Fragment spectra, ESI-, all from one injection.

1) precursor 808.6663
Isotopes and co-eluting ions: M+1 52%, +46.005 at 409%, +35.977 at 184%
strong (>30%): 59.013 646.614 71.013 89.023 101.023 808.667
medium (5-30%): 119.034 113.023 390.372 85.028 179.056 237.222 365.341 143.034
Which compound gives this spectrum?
Composition C48H90NO8-; not identified further. This ion alone may not settle the call. tR 7.4 min. Energy setting: 40.

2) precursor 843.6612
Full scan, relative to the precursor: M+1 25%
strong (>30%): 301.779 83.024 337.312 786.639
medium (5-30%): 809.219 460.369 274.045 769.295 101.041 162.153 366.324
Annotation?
Ion formula probably C47H92N2O8P-. tR 7.6 min. Energy setting: 40.

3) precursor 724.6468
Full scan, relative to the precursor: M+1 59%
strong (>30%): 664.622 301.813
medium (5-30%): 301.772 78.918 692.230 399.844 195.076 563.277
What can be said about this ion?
Ion formula probably C44H86NO6-. tR 7.7 min. Energy setting: 40.

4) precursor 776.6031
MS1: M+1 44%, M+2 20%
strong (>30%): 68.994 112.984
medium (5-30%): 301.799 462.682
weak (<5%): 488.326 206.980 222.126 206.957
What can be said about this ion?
Ion formula probably C44H83NNaO8-. This ion alone may not settle the call. tR 7.9 min. Energy setting: 40.

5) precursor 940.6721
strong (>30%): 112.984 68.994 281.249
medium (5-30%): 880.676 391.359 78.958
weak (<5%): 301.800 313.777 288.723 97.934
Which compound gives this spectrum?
Composition C50H95NNaO13-; not identified further. This ion alone may not settle the call. tR 7.9 min. Energy setting: 40.

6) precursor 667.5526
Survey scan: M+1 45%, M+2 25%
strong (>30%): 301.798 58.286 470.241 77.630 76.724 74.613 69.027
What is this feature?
Ion formula probably C40H75O7-. Some main peaks are unassigned, so the spectrum may be mixed. tR 7.9 min. Energy setting: 40.

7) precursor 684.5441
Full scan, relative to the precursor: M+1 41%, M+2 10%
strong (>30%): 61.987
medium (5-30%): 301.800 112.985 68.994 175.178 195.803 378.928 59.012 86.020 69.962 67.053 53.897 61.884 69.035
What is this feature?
Likely inorganic or metal-containing ion. tR 8.0 min. Energy setting: 40.

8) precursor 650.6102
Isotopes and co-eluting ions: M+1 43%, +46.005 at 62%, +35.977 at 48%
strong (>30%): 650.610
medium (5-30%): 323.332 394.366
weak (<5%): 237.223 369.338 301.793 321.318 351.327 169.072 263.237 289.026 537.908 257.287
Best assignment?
Composition C41H80NO4-; not identified further. This scan alone may not settle the call. tR 8.0 min. Energy setting: 40.

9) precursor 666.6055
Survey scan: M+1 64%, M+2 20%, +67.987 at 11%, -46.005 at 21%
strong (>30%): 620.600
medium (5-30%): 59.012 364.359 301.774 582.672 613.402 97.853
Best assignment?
Composition C41H80NO5-; not identified further. tR 8.1 min. Energy setting: 40.

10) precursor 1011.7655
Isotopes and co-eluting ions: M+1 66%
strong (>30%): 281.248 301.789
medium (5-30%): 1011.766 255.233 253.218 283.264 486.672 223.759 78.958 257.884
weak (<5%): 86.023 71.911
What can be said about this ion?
Ion C58H108O11P-, likely [M-H]- of C58H109O11P; structure open. tR 8.2 min. Energy setting: 40.
Chance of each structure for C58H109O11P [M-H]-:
- CCCCCCCCC=CCCCCCCCC(=O)OCC(COP(=O)(O)OCC(CO)OC(=O)CCCCCCCCCCCCCCC)OC(=O)CCCCCCCC=CCCCCCCCC: 14%
- CCCCCCC=CCCCCCCCC(=O)OCC(COP(=O)(O)OCC(CO)OC(=O)CCCCCCCCCCCCCCCCC)OC(=O)CCCCCCCC=CCCCCCCCC: 9%
- CCCCCCCCC=CCCCCCCCC(=O)OCC(COP(=O)(O)OCC(O)COC(=O)CCCCCCCCCCCCCCC)OC(=O)CCCCCCCC=CCCCCCCCC: 6%
- other: 71%
Assigned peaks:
- 1011.766: precursor
- 283.264: C18H35O2-
- 281.248: C18H33O2-
- 255.233: C16H31O2-
- 253.218: C16H29O2-
- 78.958: O3P-

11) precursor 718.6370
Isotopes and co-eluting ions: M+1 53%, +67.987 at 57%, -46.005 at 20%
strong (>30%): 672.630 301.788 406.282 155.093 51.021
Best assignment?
Ion formula probably C45H84NO5-. This scan alone may not settle the call. Some main peaks are unassigned, so the spectrum may be mixed. tR 8.3 min. Energy setting: 40.

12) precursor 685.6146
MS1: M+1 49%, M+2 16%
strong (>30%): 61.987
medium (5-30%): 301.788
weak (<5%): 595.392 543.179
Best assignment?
Likely inorganic or metal-containing ion. tR 8.3 min. Energy setting: 40.

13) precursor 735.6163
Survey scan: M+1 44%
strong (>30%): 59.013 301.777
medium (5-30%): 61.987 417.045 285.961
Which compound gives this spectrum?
Ion formula probably C45H83O7-. tR 8.5 min. Energy setting: 40.

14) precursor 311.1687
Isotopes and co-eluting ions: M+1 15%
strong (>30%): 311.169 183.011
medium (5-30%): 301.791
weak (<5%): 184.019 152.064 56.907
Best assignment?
[M-H]- of C17H28O3S; probably C11-LAS, CCCCCCC(CCCC)c1ccc(S(=O)(=O)O)cc1 or a near isomer. tR 8.6 min. Energy setting: 40.
Chance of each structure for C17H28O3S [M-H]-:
- 4-undecan-3-ylbenzenesulfonic acid, CCCCCCCCC(CC)c1ccc(S(=O)(=O)O)cc1: 27%
- C11-LAS, CCCCCCC(CCCC)c1ccc(S(=O)(=O)O)cc1: 10%
- 4-undecylbenzenesulfonic acid, CCCCCCCCCCCc1ccc(S(=O)(=O)O)cc1: 7%
- other: 56%
Assigned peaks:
- 311.169: precursor
- 184.019: C8H8O3S-•
- 183.011: C8H7O3S-

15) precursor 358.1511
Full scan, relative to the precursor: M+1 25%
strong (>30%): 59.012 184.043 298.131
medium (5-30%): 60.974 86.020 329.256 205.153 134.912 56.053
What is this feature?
Ion formula probably C16H24NO8-. Some main peaks are unassigned, so the spectrum may be mixed. tR 8.7 min. Energy setting: 40.

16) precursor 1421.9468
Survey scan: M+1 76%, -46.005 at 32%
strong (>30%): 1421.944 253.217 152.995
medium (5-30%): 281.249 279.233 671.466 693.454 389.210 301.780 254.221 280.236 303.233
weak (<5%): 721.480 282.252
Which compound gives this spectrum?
Ion formula probably C79H139O17P2-. This scan alone may not settle the call. tR 8.8 min. Energy setting: 40.
Assigned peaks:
- 1421.944: precursor
- 389.210: C19H34O6P-
- 303.233: C20H31O2-
- 281.249: C18H33O2-
- 279.233: C18H31O2-
- 253.217: C16H29O2-
- 152.995: C3H6O5P-

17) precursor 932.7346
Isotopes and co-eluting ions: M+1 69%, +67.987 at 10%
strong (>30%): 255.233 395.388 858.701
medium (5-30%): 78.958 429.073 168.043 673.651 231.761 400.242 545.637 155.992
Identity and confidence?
Ion C52H103NO10P-, likely [M+CH3COO]- of C50H100NO8P; structure open. tR 9.0 min. Energy setting: 40.

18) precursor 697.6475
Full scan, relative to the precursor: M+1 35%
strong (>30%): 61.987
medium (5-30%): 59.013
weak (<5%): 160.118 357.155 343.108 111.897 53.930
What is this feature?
Likely inorganic or metal-containing ion. tR 9.2 min. Energy setting: 40.

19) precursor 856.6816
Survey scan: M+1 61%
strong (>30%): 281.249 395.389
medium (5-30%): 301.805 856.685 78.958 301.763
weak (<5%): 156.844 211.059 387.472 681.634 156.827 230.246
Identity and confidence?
[M-H]- of PE 44:1, C49H96NO8P. This scan alone may not settle the call. tR 9.2 min. Energy setting: 40.
Assigned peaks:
- 856.685: precursor
- 395.389: C26H51O2-
- 281.249: C18H33O2-
- 78.958: O3P-

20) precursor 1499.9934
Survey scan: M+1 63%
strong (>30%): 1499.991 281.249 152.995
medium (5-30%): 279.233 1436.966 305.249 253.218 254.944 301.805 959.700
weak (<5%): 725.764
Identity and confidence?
Ion formula probably C85H145O17P2-. tR 9.3 min. Energy setting: 40.
Assigned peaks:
- 1499.991: precursor
- 1436.966: C80H142O17P2-•
- 305.249: C20H33O2-
- 281.249: C18H33O2-
- 279.233: C18H31O2-
- 253.218: C16H29O2-
- 152.995: C3H6O5P-

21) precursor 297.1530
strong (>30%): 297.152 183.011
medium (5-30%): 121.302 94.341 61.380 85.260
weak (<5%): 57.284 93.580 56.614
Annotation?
Ion C16H25O3S-, likely [M-H]- of C16H26O3S; structure open. Class: Benzene and substituted derivatives. This scan alone may not settle the call. tR 9.6 min. Energy setting: 40.
Chance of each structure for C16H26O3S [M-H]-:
- 4-decan-3-ylbenzenesulfonic acid, CCCCCCCC(CC)c1ccc(S(=O)(=O)O)cc1: 17%
- 4-decan-2-ylbenzenesulfonic acid, CCCCCCCCC(C)c1ccc(S(=O)(=O)O)cc1: 6%
- 4-decylbenzenesulfonic acid, CCCCCCCCCCc1ccc(S(=O)(=O)O)cc1: 4%
- 4-decan-5-ylbenzenesulfonic acid, CCCCCC(CCCC)c1ccc(S(=O)(=O)O)cc1: 4%
- C10-LAS, CCCCCCC(CCC)c1ccc(S(=O)(=O)O)cc1: 3%
- other: 66%
Assigned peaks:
- 297.152: precursor
- 183.011: C8H7O3S-

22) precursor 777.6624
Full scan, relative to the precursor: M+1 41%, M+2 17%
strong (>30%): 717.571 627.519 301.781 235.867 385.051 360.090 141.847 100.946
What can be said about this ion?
Ion formula probably C48H89O7-. Some main peaks are unassigned, so the spectrum may be mixed. tR 9.6 min. Energy setting: 40.

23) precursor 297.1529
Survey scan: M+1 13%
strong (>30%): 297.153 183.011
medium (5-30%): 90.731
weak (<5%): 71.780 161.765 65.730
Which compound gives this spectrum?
Ion C16H25O3S-, likely [M-H]- of C16H26O3S; structure open. This scan alone may not settle the call. tR 9.8 min. Energy setting: 40.
Chance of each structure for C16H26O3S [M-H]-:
- 4-decan-3-ylbenzenesulfonic acid, CCCCCCCC(CC)c1ccc(S(=O)(=O)O)cc1: 17%
- 4-decan-2-ylbenzenesulfonic acid, CCCCCCCCC(C)c1ccc(S(=O)(=O)O)cc1: 6%
- 4-decylbenzenesulfonic acid, CCCCCCCCCCc1ccc(S(=O)(=O)O)cc1: 4%
- 4-decan-5-ylbenzenesulfonic acid, CCCCCC(CCCC)c1ccc(S(=O)(=O)O)cc1: 4%
- C10-LAS, CCCCCCC(CCC)c1ccc(S(=O)(=O)O)cc1: 3%
- other: 66%
Assigned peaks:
- 297.153: precursor
- 183.011: C8H7O3S-

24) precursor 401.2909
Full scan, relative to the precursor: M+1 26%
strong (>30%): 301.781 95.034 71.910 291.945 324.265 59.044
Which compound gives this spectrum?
Ion formula probably C22H41O6-. This scan alone may not settle the call. Some main peaks are unassigned, so the spectrum may be mixed. tR 10.0 min. Energy setting: 40.

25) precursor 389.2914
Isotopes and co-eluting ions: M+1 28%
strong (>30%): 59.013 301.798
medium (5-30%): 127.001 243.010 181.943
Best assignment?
Ion formula probably C21H41O6-. Some main peaks are unassigned, so the spectrum may be mixed. tR 10.3 min. Energy setting: 40.

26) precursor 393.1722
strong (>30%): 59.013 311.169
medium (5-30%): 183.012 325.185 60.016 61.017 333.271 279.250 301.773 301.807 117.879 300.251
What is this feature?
Ion formula probably C19H30NaO5S-. This ion alone may not settle the call. The spectrum may be mixed. tR 10.3 min. Energy setting: 40.

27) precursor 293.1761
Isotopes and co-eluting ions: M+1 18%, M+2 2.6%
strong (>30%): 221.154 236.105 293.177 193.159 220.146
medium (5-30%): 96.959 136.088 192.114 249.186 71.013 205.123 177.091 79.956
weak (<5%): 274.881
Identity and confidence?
Precursor loses CO2 to 249.186. tR 10.4 min. Energy setting: 40.

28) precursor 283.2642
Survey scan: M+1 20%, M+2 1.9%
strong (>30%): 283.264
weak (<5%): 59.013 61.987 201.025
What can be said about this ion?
Ion formula probably C18H35O2-. tR 11.1 min. Energy setting: 40.

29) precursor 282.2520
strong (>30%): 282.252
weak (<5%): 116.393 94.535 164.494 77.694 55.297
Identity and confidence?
Ion formula probably C18H33O2-. What was isolated is the M+1 isotope of that ion. tR 11.2 min. Energy setting: 40.

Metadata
Organism or sample type: Homo sapiens; Rickettsia parkeri
Mass spectrometer: Thermo Q Exactive HF hybrid Orbitrap
Study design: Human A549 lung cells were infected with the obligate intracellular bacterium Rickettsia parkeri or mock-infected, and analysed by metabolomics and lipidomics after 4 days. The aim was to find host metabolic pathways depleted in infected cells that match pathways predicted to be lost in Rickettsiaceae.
Time: 4 days
Strain: A549
Material: A549 cells
Treatment: Rickettsia parkeri infection
Title: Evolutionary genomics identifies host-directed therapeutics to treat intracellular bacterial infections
